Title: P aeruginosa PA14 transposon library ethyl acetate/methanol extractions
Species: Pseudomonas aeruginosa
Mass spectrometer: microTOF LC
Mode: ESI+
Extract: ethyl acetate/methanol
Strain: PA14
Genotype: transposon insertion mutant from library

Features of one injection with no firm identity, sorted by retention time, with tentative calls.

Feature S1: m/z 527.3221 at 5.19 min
187.0563 8
211.1306 55
212.1280 10
229.1030 6
245.1111 7
263.1084 14
294.1972 5
301.9776 6
305.1371 6
313.1356 6
357.1869 51
358.1909 11
381.2634 57
382.2668 12
383.2737 6 C20H40NaO5+
409.1748 5
415.2396 5
527.3191 100 C26H48NaO9+ precursor
Call: Likely Rha-C10-C10, CCCCCCCC(CC(=O)O)OC(=O)CC(CCCCCCC)OC1OC(C)C(O)C(O)C1O or a close isomer (C26H48O9, [M+Na]+).
Possible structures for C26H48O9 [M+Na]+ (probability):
  Rha-C10-C10, CCCCCCCC(CC(=O)O)OC(=O)CC(CCCCCCC)OC1OC(C)C(O)C(O)C1O: 0.74
  something else: 0.26

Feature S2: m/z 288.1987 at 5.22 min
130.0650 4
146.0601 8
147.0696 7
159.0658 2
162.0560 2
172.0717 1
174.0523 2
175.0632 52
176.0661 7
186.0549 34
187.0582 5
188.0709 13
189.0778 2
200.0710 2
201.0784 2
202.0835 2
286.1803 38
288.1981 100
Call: Probably not a sample metabolite as such: calcium adduct ion, CaC17H30N+.

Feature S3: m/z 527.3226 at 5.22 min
85.0284 6 C4H5O2+
153.0022 5 C3H5O7+
169.0515 5
185.0136 6
187.0568 17 C6H12NaO5+
211.1324 45
212.1320 7
245.1026 9 C11H17O6+
263.0402 5
263.1164 10
281.1598 5 C12H25O7+
305.1310 8
329.1269 6
357.1899 48
358.1972 6
381.2606 79 C20H38NaO5+
382.2632 10
527.3205 100 C26H48NaO9+ precursor
Call: [M+Na]+ of C26H48O9; a weak lead is Rha-C10-C10, CCCCCCCC(CC(=O)O)OC(=O)CC(CCCCCCC)OC1OC(C)C(O)C(O)C1O or something close to it.
Possible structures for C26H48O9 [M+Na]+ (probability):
  Rha-C10-C10, CCCCCCCC(CC(=O)O)OC(=O)CC(CCCCCCC)OC1OC(C)C(O)C(O)C1O: 0.51
  CC1OC(OCCCCCCCCCC(=O)OCCCCCCCCCC(=O)O)C(O)C(O)C1O: 0.08
  CCCCCCCCC(OC(=O)CC(CCCCCCC)OC1OC(C)C(O)C(O)C1O)C(=O)O: 0.05
  something else: 0.36

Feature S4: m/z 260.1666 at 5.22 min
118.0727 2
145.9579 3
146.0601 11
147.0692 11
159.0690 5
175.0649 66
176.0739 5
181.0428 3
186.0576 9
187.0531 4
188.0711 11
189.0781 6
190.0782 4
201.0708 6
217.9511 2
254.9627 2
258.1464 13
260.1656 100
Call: C16H22NO2+; most likely C16H21NO2 as [M+H]+. No structure assigned.

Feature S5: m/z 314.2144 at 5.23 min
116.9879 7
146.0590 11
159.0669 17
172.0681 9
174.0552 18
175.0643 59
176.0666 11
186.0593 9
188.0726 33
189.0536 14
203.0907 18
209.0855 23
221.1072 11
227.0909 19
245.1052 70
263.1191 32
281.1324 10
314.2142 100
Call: Tentative composition C20H28NO2+. A better scan would help confirm this.

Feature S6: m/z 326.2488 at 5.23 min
130.0676 7
146.0332 7
156.0766 10
159.0713 20
160.0741 19 C10H10NO+
171.0391 7
172.0756 67 C11H10NO+
173.0816 23
183.0639 17
184.0776 12 C12H10NO+
185.0835 11
186.0948 12
198.0932 42 C13H12NO+
201.1250 7 C14H17O+
212.1095 8
270.1856 9 C18H24NO+ (loss of C4H8)
324.2313 81
326.2479 100 C22H32NO+ precursor
Call: C22H32NO+; most likely C22H31NO as [M+H]+. No structure assigned.
Possible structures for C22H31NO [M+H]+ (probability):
  2-[(E)-tridec-4-enyl]-1H-quinolin-4-one, CCCCCCCCC=CCCCc1cc(=O)c2ccccc2[nH]1: 0.30
  3-[(E)-dodec-1-enyl]-2-methyl-1H-quinolin-4-one, CCCCCCCCCCC=Cc1c(C)[nH]c2ccccc2c1=O: 0.06
  something else: 0.64

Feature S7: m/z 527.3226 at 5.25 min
85.0308 9
98.9793 5
187.0551 6
203.0223 10
211.1300 60 C10H20NaO3+
221.1069 7
245.0355 7
245.1099 8
263.0440 8
263.1182 12
287.1149 7 C13H19O7+
305.1281 7
357.1888 51
358.1962 6
381.2638 65
382.2687 17
409.1772 7
527.3192 100 C26H48NaO9+ precursor
Call: Likely Rha-C10-C10, CCCCCCCC(CC(=O)O)OC(=O)CC(CCCCCCC)OC1OC(C)C(O)C(O)C1O or a close isomer (C26H48O9, [M+Na]+).
Possible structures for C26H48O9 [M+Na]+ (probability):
  Rha-C10-C10, CCCCCCCC(CC(=O)O)OC(=O)CC(CCCCCCC)OC1OC(C)C(O)C(O)C1O: 0.73
  CCCCCCCCC(OC(=O)CC(CCCCCCC)OC1OC(C)C(O)C(O)C1O)C(=O)O: 0.04
  something else: 0.23

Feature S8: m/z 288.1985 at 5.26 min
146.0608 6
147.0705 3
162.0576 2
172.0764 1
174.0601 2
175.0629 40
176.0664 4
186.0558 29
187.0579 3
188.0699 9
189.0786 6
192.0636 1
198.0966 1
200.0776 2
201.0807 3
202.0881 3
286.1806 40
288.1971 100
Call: Probably not a sample metabolite as such: calcium adduct ion, CaC17H30N+.
